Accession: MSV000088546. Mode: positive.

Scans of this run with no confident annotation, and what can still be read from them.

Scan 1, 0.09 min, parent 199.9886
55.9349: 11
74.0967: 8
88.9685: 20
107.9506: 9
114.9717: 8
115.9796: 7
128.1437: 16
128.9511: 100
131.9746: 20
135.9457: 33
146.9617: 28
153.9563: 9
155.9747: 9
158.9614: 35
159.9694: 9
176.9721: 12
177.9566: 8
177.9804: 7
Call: Likely inorganic or metal-containing ion.

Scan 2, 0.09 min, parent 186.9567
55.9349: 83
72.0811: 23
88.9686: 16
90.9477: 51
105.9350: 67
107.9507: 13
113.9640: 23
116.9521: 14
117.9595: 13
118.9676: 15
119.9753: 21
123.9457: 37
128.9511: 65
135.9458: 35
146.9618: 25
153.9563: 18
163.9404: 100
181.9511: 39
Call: Likely inorganic or metal-containing ion.

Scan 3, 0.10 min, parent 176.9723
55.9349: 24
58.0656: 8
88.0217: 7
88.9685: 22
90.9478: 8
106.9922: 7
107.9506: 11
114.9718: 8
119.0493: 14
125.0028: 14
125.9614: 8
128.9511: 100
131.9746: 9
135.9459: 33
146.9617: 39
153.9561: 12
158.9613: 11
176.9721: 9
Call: Likely inorganic or metal-containing ion.

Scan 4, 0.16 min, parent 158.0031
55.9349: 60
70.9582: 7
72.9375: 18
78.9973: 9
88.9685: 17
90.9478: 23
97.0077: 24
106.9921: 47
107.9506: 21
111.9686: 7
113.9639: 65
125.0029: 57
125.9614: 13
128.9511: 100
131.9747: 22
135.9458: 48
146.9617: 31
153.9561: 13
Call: Likely inorganic or metal-containing ion.

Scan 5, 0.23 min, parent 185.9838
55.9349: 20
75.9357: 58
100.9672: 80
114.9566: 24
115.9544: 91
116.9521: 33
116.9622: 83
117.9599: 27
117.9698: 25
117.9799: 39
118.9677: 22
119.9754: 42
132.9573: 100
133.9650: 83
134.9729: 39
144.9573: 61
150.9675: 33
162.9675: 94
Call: Likely inorganic or metal-containing ion.

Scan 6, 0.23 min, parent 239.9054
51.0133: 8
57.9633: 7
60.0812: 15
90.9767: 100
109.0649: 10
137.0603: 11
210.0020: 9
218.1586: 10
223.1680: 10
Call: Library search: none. Formula: undetermined.

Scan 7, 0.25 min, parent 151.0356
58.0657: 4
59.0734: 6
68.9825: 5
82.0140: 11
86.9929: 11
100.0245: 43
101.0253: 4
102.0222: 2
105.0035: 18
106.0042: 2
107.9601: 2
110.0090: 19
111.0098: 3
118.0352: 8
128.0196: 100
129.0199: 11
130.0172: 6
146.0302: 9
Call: Likely magnesium adduct ion: MgC5H7N2O2+.

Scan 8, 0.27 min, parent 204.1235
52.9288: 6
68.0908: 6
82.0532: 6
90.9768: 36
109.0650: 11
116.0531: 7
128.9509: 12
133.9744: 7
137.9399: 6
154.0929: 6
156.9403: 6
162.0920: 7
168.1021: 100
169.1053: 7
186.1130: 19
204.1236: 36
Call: Tentative composition C9H18NO4+. Another ion of the same compound would help confirm this.
Peak formulas, by exact mass: 109.0650 C7H9O+ (C2H9NO3 lost); 168.1021 C9H14NO2+ (2 H2O lost); 186.1130 C9H16NO3+ (H2O lost); 204.1236 C9H18NO4+ (precursor)

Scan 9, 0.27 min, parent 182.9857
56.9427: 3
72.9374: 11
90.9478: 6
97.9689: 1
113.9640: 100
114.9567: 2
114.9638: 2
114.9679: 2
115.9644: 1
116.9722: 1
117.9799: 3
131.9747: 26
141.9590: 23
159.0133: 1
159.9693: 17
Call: Likely inorganic or metal-containing ion.

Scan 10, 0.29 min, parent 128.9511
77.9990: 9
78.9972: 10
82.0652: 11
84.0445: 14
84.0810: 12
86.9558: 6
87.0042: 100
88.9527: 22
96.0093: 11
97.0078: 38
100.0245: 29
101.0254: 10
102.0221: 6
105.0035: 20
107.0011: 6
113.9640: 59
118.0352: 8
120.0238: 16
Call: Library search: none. Formula: undetermined.

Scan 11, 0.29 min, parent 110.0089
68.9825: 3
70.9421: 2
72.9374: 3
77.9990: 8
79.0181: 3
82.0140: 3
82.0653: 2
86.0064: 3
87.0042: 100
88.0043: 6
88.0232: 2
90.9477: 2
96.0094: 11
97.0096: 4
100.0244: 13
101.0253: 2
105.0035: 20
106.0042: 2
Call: Likely magnesium adduct ion: MgC3H4NO2+.

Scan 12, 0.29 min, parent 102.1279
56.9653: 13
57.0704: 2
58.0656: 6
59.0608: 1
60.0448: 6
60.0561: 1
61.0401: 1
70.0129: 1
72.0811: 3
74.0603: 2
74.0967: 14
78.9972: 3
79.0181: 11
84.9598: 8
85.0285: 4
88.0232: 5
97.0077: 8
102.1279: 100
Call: Ion C6H16N+, likely [M+H]+ of C6H15N; structure open.

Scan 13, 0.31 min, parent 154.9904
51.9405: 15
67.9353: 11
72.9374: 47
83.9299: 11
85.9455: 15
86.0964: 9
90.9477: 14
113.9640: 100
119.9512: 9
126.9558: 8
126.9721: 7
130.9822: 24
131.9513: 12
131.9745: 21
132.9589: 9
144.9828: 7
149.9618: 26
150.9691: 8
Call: Likely inorganic or metal-containing ion.

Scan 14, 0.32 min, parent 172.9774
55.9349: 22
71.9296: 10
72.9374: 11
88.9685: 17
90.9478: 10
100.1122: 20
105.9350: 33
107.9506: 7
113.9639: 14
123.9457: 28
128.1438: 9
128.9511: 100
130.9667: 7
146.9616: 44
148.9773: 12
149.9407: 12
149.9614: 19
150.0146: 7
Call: Likely inorganic or metal-containing ion.

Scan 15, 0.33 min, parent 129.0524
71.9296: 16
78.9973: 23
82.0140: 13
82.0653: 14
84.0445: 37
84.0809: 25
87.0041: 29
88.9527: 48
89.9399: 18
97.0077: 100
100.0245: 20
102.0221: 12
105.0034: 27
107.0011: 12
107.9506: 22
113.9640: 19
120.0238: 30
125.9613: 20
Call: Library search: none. Formula: undetermined. Fragments with one fitting formula: 84.0445 C4H6NO+. Often a marker: 84.0445 (glutamate or glutamine fragment); isomers are possible.
